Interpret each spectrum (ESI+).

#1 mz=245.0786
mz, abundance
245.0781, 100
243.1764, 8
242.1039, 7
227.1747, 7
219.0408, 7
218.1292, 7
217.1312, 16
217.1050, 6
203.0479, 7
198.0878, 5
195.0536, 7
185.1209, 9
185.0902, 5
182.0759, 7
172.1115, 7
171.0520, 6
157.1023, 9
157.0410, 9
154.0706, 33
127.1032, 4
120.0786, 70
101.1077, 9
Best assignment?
Tentative composition C12H14NaO4+. This ion alone may not settle the call. RT = 212 s

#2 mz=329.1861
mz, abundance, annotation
329.1869, 100, C19H25N2O3+ precursor
210.1005, 2, 
209.1010, 12, 
208.0967, 71, C11H14NO3+
186.1678, 2, 
185.1895, 2, 
185.1580, 2, 
182.1016, 2, 
158.0626, 2, 
149.0774, 6, 
148.0749, 84, C9H10NO+
145.1057, 2, 
110.0652, 2, 
94.0269, 9, C5H4NO+
86.0974, 3, 
Identity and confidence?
Tentative composition C19H25N2O3+. RT = 212 s

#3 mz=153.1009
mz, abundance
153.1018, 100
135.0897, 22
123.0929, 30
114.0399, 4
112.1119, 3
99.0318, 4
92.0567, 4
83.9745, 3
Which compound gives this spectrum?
Tentative composition C8H13N2O+. This scan alone may not settle the call. RT = 213 s

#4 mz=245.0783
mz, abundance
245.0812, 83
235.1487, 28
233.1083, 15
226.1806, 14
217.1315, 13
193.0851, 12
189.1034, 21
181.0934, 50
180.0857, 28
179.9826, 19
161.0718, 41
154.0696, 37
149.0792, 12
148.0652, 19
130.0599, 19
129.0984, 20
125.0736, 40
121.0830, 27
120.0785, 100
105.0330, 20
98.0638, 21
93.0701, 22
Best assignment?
Ion formula C12H14NaO4+; adduct and structure open. This ion alone may not settle the call. RT = 214 s

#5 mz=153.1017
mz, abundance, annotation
153.1027, 100, C8H13N2O+ precursor
136.0984, 6, 
135.0917, 27, C8H11N2+ loss of H2O
131.9822, 7, 
129.9789, 7, 
125.0646, 9, 
123.0873, 35, 
122.0845, 4, 
122.0194, 6, 
111.0542, 8, C5H7N2O+ loss of C3H6
110.0820, 8, 
110.0598, 10, C6H8NO+ loss of C2H5N
110.0370, 7, 
92.0254, 9, 
91.0533, 9, C7H7+ loss of CH6N2O
82.0584, 7, 
Best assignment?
Tentative composition C8H13N2O+. RT = 214 s.
Possible structures for C8H12N2O [M+H]+ (probability): 6% 2-(6-amino-4-methyl-2-pyridinyl)ethanol, Cc1cc(N)nc(CCO)c1; 4% CCc1cncc(CCO)n1 (in silico); 3% Cc1cnc(CCO)c(C)n1 (in silico); 87% not listed

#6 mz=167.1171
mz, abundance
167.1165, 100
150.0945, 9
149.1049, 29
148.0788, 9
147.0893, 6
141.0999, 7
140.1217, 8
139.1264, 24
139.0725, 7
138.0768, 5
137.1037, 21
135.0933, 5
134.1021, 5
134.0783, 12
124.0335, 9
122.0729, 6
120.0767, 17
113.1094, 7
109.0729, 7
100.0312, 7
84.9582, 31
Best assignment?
Tentative composition C9H15N2O+. This scan alone may not settle the call. RT = 214 s

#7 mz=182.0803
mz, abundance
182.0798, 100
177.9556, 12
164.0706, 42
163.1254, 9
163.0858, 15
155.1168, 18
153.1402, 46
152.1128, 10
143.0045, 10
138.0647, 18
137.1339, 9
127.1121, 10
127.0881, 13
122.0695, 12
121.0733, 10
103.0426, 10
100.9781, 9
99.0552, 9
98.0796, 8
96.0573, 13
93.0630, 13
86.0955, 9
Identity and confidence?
Tentative composition C9H12NO3+. This scan alone may not settle the call. RT = 215 s

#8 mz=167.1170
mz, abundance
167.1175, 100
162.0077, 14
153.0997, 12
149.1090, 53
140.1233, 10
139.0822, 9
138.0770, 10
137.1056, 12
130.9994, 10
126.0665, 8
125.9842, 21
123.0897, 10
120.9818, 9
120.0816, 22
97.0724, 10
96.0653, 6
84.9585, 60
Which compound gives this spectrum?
Tentative composition C9H15N2O+. This scan alone may not settle the call. RT = 215 s

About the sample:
Source: Escherichia coli
Mass spectrometer: maXis 4G
Material: culture supernatant
Medium: tryptic soy broth
Extract: solid-phase extraction, methanol eluate
Study: AMG Bloom Attack
